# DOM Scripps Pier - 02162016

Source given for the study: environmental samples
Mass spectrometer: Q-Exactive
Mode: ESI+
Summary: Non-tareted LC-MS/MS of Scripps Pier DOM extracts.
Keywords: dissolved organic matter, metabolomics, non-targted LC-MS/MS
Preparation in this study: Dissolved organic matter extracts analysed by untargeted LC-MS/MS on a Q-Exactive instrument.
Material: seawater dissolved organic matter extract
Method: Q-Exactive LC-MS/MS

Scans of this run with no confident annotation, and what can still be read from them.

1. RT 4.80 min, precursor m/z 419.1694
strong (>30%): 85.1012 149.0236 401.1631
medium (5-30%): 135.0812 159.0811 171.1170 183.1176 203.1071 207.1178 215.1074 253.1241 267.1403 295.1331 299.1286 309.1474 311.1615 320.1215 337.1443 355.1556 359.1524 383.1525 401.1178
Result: By mass alone: 171.1170 C13H15+, 135.0812 C9H11O+, 85.1012 C6H13+.

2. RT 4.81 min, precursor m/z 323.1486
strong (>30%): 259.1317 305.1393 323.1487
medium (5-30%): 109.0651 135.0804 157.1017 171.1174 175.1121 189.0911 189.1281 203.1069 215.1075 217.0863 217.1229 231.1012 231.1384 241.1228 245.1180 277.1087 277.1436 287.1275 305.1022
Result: Ion C17H23O6+, likely [M+H]+ of C17H22O6; structure open. Confidence 0.83.
Candidates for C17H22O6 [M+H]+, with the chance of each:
  Cochliospicin A, CCC1(C)C(=O)C2=C(C(=O)C13CC(O)C(=O)O3)C(C)C(C)OC2, p=0.15
  CC1CCC23C4C(=O)OC2(OC2OC(=O)C4C2(C)C3(C)C)C1O, p=0.07
  none of these, p=0.78

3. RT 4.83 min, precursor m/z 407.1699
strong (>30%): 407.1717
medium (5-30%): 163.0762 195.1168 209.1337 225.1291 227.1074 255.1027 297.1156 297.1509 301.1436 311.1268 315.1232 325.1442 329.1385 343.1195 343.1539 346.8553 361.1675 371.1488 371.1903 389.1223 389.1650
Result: The ion is C21H27O8+. Likely class: Prenol lipids. Confidence 0.95.
